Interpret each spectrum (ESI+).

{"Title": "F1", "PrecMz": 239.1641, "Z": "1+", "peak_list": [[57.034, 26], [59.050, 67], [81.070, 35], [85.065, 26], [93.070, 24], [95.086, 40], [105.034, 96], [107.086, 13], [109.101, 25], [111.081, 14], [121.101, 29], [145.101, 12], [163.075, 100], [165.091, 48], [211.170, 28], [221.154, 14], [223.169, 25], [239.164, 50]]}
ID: Ion formula C14H23O3+; adduct and structure open. Elutes at 228 s.
Annotated peaks: m/z 57.034 C3H5O+; m/z 59.050 C3H7O+; m/z 81.070 C6H9+; m/z 85.065 C5H9O+; m/z 93.070 C7H9+; m/z 95.086 C7H11+; m/z 105.034 C7H5O+; m/z 107.086 C8H11+; m/z 109.101 C8H13+; m/z 111.081 C7H11O+; m/z 121.101 C9H13+; m/z 145.101 C11H13+; m/z 165.091 C10H13O2+; m/z 211.170 C13H23O2+; m/z 221.154 C14H21O2+; m/z 239.164 C14H23O3+ (precursor)

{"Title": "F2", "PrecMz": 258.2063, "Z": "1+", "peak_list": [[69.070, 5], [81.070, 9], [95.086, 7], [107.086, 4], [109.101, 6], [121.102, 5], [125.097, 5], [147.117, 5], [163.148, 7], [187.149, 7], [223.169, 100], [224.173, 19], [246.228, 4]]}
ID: Best ion formula, uncertain: C14H28NO3+. Elutes at 230 s.
Annotated peaks: m/z 69.070 C5H9+; m/z 81.070 C6H9+; m/z 95.086 C7H11+; m/z 107.086 C8H11+; m/z 109.101 C8H13+; m/z 121.102 C9H13+; m/z 125.097 C8H13O+; m/z 147.117 C11H15+; m/z 163.148 C12H19+; m/z 187.149 C14H19+; m/z 223.169 C14H23O2+

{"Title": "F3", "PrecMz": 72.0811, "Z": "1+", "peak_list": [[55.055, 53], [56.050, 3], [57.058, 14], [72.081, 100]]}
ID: Best ion formula, uncertain: C4H10N+. Elutes at 231 s.
Annotated peaks: m/z 55.055 C4H7+; m/z 56.050 C3H6N+; m/z 72.081 C4H10N+ (precursor)

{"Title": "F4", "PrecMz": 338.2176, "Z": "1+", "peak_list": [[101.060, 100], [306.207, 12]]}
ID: Best ion formula, uncertain: C15H32NO7+. Elutes at 237 s.
Possible structures for C15H28O7 [M+NH4]+ (probability): 2-[2-[2-(2-acetyloxypropoxy)propoxy]propoxy]ethyl acetate, CC(=O)OCCOCC(C)OCC(C)OCC(C)OC(C)=O (0.14); none of these (0.86)
Annotated peaks: m/z 101.060 C5H9O2+

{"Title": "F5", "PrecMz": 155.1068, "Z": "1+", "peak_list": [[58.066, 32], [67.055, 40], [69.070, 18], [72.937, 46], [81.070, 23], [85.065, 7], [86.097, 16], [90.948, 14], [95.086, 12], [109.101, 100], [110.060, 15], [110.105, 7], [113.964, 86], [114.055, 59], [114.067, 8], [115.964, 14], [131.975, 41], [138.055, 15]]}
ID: Neutral losses: CH2O2 to 109.101, C2H4O2 to 95.086. By mass alone: 114.067 C4H8N3O+, 110.060 C6H8NO+, 109.101 C8H13+, 95.086 C7H11+, 86.097 C5H12N+, 85.065 C5H9O+, 81.070 C6H9+, 69.070 C5H9+, 67.055 C5H7+. Possible markers: 86.097 (leucine or isoleucine immonium). Elutes at 238 s.

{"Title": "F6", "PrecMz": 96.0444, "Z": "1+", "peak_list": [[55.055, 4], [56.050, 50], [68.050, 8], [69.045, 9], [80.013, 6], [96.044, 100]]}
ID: C5H6NO+; most likely C5H5NO as [M+H]+. No structure assigned. Elutes at 240 s.
Possible structures for C5H5NO [M+H]+ (probability): 3-hydroxypyridine, Oc1cccnc1 (0.06); 4-Pyridinol, O=c1cc[nH]cc1 (0.04); none of these (0.90)
Annotated peaks: m/z 68.050 C4H6N+; m/z 80.013 C4H2NO+; m/z 96.044 C5H6NO+ (precursor)

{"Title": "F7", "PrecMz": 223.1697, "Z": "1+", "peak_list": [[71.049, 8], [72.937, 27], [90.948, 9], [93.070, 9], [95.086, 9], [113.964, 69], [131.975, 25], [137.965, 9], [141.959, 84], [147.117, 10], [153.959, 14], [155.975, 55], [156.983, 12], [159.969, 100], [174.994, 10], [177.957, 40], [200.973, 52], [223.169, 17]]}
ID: Ion formula C14H23O2+; adduct and structure open. This ion alone may not settle the call. Some main peaks are unassigned, so the spectrum may be mixed. Elutes at 245 s.

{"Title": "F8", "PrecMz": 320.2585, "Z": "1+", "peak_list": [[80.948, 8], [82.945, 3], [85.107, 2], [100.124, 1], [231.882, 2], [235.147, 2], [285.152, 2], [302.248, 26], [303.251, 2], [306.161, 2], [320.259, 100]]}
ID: C20H34NO2+; most likely C20H33NO2 as [M+H]+. No structure assigned. Elutes at 257 s.
Annotated peaks: m/z 302.248 C20H32NO+; m/z 320.259 C20H34NO2+ (precursor)

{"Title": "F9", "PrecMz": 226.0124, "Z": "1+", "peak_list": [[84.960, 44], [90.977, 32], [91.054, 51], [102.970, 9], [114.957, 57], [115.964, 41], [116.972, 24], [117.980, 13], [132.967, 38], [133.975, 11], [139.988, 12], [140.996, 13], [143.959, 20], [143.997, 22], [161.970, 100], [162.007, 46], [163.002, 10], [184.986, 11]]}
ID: Likely inorganic or metal-containing ion. Elutes at 261 s.

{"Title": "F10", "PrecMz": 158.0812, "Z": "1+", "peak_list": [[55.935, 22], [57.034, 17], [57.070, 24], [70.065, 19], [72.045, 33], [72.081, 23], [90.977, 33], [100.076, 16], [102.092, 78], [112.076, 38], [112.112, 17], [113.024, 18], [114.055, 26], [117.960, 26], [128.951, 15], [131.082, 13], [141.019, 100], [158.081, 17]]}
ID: C7H12NO3+; most likely C7H11NO3 as [M+H]+. No structure assigned. Elutes at 264 s.
Annotated peaks: m/z 57.034 C3H5O+; m/z 57.070 C4H9+; m/z 70.065 C4H8N+; m/z 72.045 C3H6NO+; m/z 72.081 C4H10N+; m/z 100.076 C5H10NO+; m/z 102.092 C5H12NO+; m/z 112.076 C6H10NO+; m/z 113.024 C5H5O3+; m/z 114.055 C5H8NO2+; m/z 158.081 C7H12NO3+ (precursor)

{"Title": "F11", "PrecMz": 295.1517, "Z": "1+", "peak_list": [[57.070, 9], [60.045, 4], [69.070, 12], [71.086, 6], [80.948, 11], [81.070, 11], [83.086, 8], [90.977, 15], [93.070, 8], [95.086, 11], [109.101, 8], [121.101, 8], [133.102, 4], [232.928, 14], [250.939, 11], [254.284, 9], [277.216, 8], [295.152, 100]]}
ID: Best ion formula, uncertain: C14H24NaO5+. This ion alone may not settle the call. Elutes at 267 s.
Annotated peaks: m/z 57.070 C4H9+; m/z 69.070 C5H9+; m/z 71.086 C5H11+; m/z 81.070 C6H9+; m/z 83.086 C6H11+; m/z 93.070 C7H9+; m/z 95.086 C7H11+; m/z 109.101 C8H13+; m/z 121.101 C9H13+; m/z 133.102 C10H13+; m/z 295.152 C14H24NaO5+ (precursor)

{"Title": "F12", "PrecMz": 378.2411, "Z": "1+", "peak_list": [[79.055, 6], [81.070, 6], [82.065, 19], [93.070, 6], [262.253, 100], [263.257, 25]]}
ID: Ion formula C18H37NO5P+; adduct and structure open. Some main peaks are unassigned, so the spectrum may be mixed. Elutes at 270 s.

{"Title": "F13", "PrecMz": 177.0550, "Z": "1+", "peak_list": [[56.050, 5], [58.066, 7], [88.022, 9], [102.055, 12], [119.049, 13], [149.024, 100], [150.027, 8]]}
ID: Likely Monoethyl phthalate, CCOC(=O)c1ccccc1C(=O)O (C10H10O4, [M+H-H2O]+). Elutes at 271 s.
Possible structures for C10H10O4 [M+H-H2O]+ (probability): Monoethyl phthalate, CCOC(=O)c1ccccc1C(=O)O (0.74); none of these (0.26)
Annotated peaks: m/z 119.049 C8H7O+; m/z 149.024 C8H5O3+

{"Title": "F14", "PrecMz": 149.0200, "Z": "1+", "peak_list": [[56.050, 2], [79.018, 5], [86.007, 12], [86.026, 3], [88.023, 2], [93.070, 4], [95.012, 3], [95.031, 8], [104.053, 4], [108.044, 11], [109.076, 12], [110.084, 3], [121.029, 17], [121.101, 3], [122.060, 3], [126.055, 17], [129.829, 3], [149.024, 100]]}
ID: By mass alone: 79.018 C5H3O+. Elutes at 271 s.

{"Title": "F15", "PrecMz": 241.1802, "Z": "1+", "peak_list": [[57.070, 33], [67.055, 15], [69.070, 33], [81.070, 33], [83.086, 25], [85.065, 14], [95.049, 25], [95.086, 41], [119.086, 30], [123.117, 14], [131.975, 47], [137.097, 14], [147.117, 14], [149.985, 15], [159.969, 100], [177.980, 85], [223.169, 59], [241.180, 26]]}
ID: Ion formula C14H25O3+; adduct and structure open. Elutes at 271 s.
Annotated peaks: m/z 57.070 C4H9+; m/z 67.055 C5H7+; m/z 69.070 C5H9+; m/z 81.070 C6H9+; m/z 83.086 C6H11+; m/z 85.065 C5H9O+; m/z 95.049 C6H7O+; m/z 95.086 C7H11+; m/z 119.086 C9H11+; m/z 123.117 C9H15+; m/z 137.097 C9H13O+; m/z 147.117 C11H15+; m/z 223.169 C14H23O2+; m/z 241.180 C14H25O3+ (precursor)

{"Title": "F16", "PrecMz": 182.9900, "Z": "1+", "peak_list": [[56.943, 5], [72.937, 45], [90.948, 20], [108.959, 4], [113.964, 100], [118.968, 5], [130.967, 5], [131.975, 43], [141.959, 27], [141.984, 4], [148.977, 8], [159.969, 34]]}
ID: Likely inorganic or metal-containing ion. Elutes at 272 s.

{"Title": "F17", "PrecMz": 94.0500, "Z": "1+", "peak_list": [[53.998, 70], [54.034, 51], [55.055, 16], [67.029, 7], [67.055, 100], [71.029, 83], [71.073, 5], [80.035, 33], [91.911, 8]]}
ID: Not annotated. Elutes at 277 s.

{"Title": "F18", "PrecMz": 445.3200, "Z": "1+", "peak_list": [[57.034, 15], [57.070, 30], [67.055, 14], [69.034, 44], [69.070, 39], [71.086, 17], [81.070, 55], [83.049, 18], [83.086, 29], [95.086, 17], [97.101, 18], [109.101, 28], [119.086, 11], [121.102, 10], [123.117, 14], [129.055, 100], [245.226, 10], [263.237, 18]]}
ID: By mass alone: 129.055 C6H9O3+, 123.117 C9H15+, 121.102 C9H13+, 119.086 C9H11+, 109.101 C8H13+, 97.101 C7H13+, 95.086 C7H11+, 83.086 C6H11+, 83.049 C5H7O+, 81.070 C6H9+, 71.086 C5H11+, 69.070 C5H9+, 69.034 C4H5O+, 67.055 C5H7+, 57.070 C4H9+, 57.034 C3H5O+. Elutes at 279 s.

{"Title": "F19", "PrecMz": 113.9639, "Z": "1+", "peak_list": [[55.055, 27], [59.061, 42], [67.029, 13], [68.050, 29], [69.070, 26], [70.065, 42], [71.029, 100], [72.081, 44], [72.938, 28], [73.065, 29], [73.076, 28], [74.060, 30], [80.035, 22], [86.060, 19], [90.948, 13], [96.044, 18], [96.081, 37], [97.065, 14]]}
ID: Not annotated. Elutes at 283 s.

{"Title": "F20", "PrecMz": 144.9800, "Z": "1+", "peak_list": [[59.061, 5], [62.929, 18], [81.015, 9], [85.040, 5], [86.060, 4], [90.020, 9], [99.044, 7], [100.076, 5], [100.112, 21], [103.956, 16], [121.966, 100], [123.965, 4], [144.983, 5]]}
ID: Unassigned. Elutes at 291 s.

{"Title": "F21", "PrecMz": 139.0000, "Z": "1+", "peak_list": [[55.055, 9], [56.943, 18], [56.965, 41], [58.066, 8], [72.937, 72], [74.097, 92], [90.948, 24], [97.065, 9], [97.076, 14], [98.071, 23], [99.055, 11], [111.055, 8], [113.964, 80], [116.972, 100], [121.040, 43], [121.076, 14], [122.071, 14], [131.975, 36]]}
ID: Likely inorganic or metal-containing ion. Elutes at 294 s.

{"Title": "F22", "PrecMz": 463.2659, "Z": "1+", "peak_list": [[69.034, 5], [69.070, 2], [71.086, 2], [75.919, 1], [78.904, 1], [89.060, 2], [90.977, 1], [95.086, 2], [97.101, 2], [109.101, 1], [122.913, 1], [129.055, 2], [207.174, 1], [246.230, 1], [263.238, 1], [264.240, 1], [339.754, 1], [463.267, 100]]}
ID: By mass alone: 129.055 C6H9O3+, 109.101 C8H13+, 97.101 C7H13+, 95.086 C7H11+, 89.060 C4H9O2+, 71.086 C5H11+, 69.070 C5H9+, 69.034 C4H5O+. Possible markers: 89.060 (polyethylene glycol unit). Elutes at 298 s.

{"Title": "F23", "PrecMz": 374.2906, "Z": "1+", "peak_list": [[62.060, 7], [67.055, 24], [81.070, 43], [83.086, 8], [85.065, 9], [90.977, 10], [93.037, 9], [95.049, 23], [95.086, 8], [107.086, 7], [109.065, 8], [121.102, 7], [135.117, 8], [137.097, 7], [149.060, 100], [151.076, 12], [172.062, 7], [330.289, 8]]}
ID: Best ion formula, uncertain: C20H40NO5+. A better scan would help confirm this. Elutes at 298 s.
Annotated peaks: m/z 62.060 C2H8NO+; m/z 67.055 C5H7+; m/z 81.070 C6H9+; m/z 83.086 C6H11+; m/z 85.065 C5H9O+; m/z 95.049 C6H7O+; m/z 95.086 C7H11+; m/z 107.086 C8H11+; m/z 109.065 C7H9O+; m/z 121.102 C9H13+; m/z 135.117 C10H15+; m/z 137.097 C9H13O+; m/z 149.060 C9H9O2+; m/z 151.076 C9H11O2+

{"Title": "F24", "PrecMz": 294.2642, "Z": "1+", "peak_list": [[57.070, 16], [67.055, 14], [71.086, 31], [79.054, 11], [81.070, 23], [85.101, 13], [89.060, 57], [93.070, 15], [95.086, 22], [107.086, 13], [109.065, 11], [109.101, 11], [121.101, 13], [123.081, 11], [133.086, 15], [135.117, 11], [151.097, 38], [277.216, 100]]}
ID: C15H36NO4+; most likely C15H32O4 as [M+NH4]+. No structure assigned. Class: Organooxygen compounds. Elutes at 300 s.
Possible structures for C15H32O4 [M+NH4]+ (probability): 2-[2-(2-nonoxyethoxy)ethoxy]ethanol, CCCCCCCCCOCCOCCOCCO (0.44); 2-[2-[2-(6-methyloctoxy)ethoxy]ethoxy]ethanol, CCC(C)CCCCCOCCOCCOCCO (0.03); none of these (0.53)
Annotated peaks: m/z 57.070 C4H9+; m/z 67.055 C5H7+; m/z 71.086 C5H11+; m/z 79.054 C6H7+; m/z 81.070 C6H9+; m/z 85.101 C6H13+; m/z 93.070 C7H9+; m/z 95.086 C7H11+; m/z 107.086 C8H11+; m/z 109.065 C7H9O+; m/z 109.101 C8H13+; m/z 121.101 C9H13+; m/z 123.081 C8H11O+; m/z 135.117 C10H15+; m/z 151.097 C6H15O4+

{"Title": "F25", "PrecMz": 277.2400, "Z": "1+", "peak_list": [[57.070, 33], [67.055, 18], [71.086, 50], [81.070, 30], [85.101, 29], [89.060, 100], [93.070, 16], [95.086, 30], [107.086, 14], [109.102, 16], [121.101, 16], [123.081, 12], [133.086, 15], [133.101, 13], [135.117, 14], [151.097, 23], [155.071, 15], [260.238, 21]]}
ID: By mass alone: 85.101 C6H13+, 71.086 C5H11+, 67.055 C5H7+, 57.070 C4H9+. Elutes at 300 s.

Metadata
Organism or sample type: Mus musculus
Acquired on: Q Exactive
Study design: Plasma from mice raised for 10 weeks under normal oxygen, intermittent hypoxia or intermittent hypercapnia, as a model of obstructive sleep apnea.
This injection: time: 10 weeks; material: blood plasma
Project: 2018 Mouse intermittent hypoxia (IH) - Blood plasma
Tags: intermittent hypoxia, Blood plasma
Repository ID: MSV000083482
